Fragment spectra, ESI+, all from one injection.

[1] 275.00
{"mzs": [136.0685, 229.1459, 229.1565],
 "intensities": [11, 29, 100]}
Reads as inorganic or metal-containing ion. A better scan would help confirm this. Eluted at 6.3 min.

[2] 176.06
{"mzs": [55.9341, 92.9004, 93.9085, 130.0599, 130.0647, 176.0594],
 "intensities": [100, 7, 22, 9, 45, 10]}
Reads as inorganic or metal-containing ion. A better scan would help confirm this. Eluted at 6.3 min.

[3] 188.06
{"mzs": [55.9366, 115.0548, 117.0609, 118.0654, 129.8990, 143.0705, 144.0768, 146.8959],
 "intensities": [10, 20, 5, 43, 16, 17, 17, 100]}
Reads as inorganic or metal-containing ion. A better scan would help confirm this. Eluted at 6.3 min.

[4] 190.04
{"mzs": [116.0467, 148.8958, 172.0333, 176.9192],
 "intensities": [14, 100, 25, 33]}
Reads as inorganic or metal-containing ion. A better scan would help confirm this. Eluted at 6.3 min.

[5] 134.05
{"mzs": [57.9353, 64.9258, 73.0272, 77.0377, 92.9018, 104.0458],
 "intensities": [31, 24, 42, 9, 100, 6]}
Reads as inorganic or metal-containing ion. Eluted at 6.3 min.

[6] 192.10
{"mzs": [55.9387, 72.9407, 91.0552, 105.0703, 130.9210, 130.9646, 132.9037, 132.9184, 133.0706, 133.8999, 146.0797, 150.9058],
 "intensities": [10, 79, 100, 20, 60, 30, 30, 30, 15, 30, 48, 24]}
Reads as inorganic or metal-containing ion. A better scan would help confirm this. Eluted at 6.3 min.

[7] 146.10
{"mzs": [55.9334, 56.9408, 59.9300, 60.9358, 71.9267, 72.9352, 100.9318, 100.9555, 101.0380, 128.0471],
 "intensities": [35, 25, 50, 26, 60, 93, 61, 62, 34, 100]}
Reads as inorganic or metal-containing ion. A better scan would help confirm this. Eluted at 6.3 min.

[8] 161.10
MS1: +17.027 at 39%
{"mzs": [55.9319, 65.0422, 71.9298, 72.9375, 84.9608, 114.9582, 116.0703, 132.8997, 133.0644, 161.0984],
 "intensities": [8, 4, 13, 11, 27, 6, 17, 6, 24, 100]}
Reads as inorganic or metal-containing ion. A better scan would help confirm this. Eluted at 6.3 min.

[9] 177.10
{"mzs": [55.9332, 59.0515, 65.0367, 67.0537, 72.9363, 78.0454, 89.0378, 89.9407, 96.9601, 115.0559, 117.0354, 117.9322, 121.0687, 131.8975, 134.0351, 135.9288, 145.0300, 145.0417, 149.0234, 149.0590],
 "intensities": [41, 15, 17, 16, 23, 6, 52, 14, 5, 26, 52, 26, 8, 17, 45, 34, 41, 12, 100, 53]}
Reads as inorganic or metal-containing ion. A better scan would help confirm this. Eluted at 6.3 min.

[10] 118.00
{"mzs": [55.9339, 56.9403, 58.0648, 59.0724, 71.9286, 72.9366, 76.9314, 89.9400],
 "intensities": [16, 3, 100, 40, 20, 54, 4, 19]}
Reads as inorganic or metal-containing ion. Eluted at 6.3 min.

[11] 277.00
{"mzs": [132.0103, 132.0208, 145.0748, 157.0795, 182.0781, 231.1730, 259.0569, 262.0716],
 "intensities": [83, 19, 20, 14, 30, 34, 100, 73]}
Reads as inorganic or metal-containing ion. A better scan would help confirm this. Eluted at 6.3 min.

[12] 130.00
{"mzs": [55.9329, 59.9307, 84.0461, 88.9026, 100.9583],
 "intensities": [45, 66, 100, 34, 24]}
Reads as inorganic or metal-containing ion. A better scan would help confirm this. Eluted at 6.3 min.

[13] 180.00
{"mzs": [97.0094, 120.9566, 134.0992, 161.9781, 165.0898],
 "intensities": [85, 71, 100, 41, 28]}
Reads as inorganic or metal-containing ion. A better scan would help confirm this. Eluted at 6.3 min.

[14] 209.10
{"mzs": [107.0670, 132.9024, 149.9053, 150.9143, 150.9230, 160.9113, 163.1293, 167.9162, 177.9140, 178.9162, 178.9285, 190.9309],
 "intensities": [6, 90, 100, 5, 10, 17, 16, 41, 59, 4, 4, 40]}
Reads as inorganic or metal-containing ion. Eluted at 6.3 min.

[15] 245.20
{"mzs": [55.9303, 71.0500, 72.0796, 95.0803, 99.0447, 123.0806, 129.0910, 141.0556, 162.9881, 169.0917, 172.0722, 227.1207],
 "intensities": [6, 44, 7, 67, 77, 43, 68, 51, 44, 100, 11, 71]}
Reads as inorganic or metal-containing ion. A better scan would help confirm this. Eluted at 6.3 min.

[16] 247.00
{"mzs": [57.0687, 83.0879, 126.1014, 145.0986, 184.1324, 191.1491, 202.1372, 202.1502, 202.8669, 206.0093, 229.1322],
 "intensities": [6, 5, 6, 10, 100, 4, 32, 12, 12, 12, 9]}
Reads as inorganic or metal-containing ion. A better scan would help confirm this. Eluted at 6.3 min.

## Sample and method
Source: Mus musculus
Acquired on: ABI Sciex 5600 TripleTOF
Genotype: Ahr knockout (Ahr-/-)
Material: serum
Treatment: none (chow diet)
Sample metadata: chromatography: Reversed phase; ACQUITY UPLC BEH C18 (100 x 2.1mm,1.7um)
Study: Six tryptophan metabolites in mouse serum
